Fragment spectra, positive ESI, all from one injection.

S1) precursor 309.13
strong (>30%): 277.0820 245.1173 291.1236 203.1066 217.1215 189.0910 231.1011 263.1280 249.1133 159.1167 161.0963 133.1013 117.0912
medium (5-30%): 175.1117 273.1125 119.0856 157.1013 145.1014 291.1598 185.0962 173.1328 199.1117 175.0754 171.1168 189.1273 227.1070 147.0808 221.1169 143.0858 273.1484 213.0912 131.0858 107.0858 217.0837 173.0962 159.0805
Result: Fragments with one fitting formula: 171.1168 C13H15+, 159.1167 C12H15+, 143.0858 C11H11+, 133.1013 C10H13+, 131.0858 C10H11+, 119.0856 C9H11+, 117.0912 C6H13O2+, 107.0858 C8H11+. It comes off at 5.3 min.

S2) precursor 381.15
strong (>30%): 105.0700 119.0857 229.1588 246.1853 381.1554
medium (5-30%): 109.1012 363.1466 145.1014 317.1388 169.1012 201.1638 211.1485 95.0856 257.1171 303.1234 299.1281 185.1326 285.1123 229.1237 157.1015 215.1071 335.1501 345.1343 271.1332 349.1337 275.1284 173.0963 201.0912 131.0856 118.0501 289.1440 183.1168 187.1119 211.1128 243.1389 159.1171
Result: Fragments with one fitting formula: 169.1012 C13H13+, 159.1171 C12H15+, 131.0856 C10H11+, 119.0857 C9H11+, 118.0501 C4H8NO3+, 109.1012 C8H13+, 105.0700 C8H9+, 95.0856 C7H11+. It comes off at 5.3 min.

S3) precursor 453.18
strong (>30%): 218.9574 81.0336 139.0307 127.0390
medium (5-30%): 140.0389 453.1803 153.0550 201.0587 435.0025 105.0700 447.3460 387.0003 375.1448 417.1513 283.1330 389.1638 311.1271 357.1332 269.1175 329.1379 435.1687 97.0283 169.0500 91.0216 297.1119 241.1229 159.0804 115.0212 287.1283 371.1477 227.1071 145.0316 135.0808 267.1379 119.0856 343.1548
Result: Probably not a sample metabolite as such: calcium adduct ion, CaC18H36NO7Cl+. It comes off at 5.3 min.

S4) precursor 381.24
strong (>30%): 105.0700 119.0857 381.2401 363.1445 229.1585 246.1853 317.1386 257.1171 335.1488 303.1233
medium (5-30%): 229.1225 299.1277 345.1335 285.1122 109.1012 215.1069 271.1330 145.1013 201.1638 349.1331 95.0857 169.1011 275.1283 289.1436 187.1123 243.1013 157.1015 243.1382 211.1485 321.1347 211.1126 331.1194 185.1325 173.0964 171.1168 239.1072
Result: Fragments with one fitting formula: 171.1168 C13H15+, 169.1011 C13H13+, 119.0857 C9H11+, 109.1012 C8H13+, 105.0700 C8H9+, 95.0857 C7H11+. It comes off at 5.3 min.

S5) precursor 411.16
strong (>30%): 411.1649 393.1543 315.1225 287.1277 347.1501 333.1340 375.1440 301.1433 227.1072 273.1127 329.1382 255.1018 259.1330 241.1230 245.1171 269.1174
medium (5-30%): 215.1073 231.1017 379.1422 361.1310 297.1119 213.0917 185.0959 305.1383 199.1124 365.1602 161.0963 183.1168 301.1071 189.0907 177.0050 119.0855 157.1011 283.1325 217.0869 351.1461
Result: Probably not a sample metabolite as such: calcium adduct ion, CaC15H33NO7S+. It comes off at 5.4 min.

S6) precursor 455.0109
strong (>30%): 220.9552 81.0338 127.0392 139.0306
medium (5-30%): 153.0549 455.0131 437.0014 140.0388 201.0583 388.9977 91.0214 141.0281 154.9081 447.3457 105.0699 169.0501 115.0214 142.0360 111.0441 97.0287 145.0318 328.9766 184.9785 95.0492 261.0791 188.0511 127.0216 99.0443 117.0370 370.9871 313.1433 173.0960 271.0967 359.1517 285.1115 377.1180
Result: Fragments with one fitting formula: 153.0549 C8H9O3+, 127.0392 C6H7O3+, 111.0441 C6H7O2+, 105.0699 C8H9+, 99.0443 C5H7O2+, 97.0287 C5H5O2+, 95.0492 C6H7O+, 81.0338 C5H5O+. It comes off at 5.4 min.

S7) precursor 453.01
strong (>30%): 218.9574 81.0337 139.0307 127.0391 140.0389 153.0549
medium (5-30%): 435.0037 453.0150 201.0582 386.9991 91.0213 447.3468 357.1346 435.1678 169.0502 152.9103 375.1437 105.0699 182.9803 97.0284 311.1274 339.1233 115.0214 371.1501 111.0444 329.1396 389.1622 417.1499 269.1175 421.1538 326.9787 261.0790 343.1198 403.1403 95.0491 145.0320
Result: Fragments with one fitting formula: 153.0549 C8H9O3+, 127.0391 C6H7O3+, 111.0444 C6H7O2+, 105.0699 C8H9+, 97.0284 C5H5O2+, 95.0491 C6H7O+, 81.0337 C5H5O+. It comes off at 5.4 min.

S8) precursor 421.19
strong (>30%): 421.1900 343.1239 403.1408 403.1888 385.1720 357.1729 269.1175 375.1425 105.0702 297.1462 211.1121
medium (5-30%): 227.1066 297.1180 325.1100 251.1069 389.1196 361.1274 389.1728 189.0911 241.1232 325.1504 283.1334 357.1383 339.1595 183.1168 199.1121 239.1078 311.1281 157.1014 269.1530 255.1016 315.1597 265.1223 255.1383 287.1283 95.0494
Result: Probably not a sample metabolite as such: calcium adduct ion, CaC18H36NO5Cl+. It comes off at 5.4 min.

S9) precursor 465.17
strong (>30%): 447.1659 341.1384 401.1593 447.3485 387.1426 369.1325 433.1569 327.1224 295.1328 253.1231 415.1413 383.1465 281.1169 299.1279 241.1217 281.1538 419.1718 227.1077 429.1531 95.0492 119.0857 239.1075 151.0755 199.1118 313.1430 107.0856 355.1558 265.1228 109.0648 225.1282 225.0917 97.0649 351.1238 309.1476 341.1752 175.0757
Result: Probably not a sample metabolite as such: calcium adduct ion, CaC18H35NO8S+. It comes off at 5.4 min.

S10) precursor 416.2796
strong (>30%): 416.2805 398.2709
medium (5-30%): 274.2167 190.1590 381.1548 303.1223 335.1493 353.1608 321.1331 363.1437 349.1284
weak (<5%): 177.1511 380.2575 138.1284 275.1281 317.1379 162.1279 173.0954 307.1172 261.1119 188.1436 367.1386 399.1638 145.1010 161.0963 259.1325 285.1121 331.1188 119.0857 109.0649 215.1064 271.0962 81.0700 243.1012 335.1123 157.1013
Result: Fragments with one fitting formula: 162.1279 C11H16N+, 138.1284 C9H16N+, 119.0857 C9H11+, 109.0649 C7H9O+, 81.0700 C6H9+. It comes off at 5.4 min.

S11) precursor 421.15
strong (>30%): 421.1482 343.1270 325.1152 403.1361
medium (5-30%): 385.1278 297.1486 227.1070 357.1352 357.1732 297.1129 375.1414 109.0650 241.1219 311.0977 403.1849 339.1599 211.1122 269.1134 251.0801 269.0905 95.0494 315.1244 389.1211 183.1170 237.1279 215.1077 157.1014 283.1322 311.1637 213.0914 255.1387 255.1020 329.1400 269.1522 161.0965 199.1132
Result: Fragments with one fitting formula: 109.0650 C7H9O+, 95.0494 C6H7O+. It comes off at 5.4 min.

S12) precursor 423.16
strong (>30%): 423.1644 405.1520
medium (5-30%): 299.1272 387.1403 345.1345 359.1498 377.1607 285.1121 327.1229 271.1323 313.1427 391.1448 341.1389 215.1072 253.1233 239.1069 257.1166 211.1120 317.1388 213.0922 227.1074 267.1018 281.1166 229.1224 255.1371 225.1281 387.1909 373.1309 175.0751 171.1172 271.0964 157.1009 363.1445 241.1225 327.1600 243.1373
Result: Probably not a sample metabolite as such: calcium adduct ion, CaC16H33NO7S+. It comes off at 5.4 min.

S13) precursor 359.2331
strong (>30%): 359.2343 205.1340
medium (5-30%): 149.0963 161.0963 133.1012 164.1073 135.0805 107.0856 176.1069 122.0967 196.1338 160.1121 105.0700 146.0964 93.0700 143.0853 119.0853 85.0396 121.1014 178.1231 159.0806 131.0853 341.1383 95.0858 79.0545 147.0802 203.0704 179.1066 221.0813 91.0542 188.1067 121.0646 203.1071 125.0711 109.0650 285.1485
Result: Fragments with one fitting formula: 164.1073 C10H14NO+, 160.1121 C11H14N+, 149.0963 C10H13O+, 146.0964 C10H12N+, 143.0853 C11H11+, 135.0805 C9H11O+, 133.1012 C10H13+, 131.0853 C10H11+, 125.0711 C6H9N2O+, 122.0967 C8H12N+, 121.1014 C9H13+, 121.0646 C8H9O+, 119.0853 C9H11+, 109.0650 C7H9O+, 107.0856 C8H11+, 105.0700 C8H9+, 95.0858 C7H11+, 93.0700 C7H9+, 91.0542 C7H7+, 85.0396 C3H5N2O+, 79.0545 C6H7+. It comes off at 5.5 min.

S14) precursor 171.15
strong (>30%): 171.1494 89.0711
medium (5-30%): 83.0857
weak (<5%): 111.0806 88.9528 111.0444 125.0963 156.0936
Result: Fragments with one fitting formula: 111.0806 C7H11O+, 89.0711 C3H9N2O+, 83.0857 C6H11+. It comes off at 5.5 min.

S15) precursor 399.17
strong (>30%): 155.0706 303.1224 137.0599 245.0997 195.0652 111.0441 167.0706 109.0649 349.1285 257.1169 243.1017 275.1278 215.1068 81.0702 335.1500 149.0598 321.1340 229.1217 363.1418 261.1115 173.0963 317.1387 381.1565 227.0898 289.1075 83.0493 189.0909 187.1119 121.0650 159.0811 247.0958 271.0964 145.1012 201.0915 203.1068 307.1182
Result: Probably not a sample metabolite as such: calcium adduct ion, CaC18H31O7+. It comes off at 5.5 min.

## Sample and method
Source given for the study: environmental samples
Mass spectrometer: Q Exactive
Material: seawater dissolved organic matter
Latitude and longitude as deposited: 34.85 N, 121.47 W
Extract: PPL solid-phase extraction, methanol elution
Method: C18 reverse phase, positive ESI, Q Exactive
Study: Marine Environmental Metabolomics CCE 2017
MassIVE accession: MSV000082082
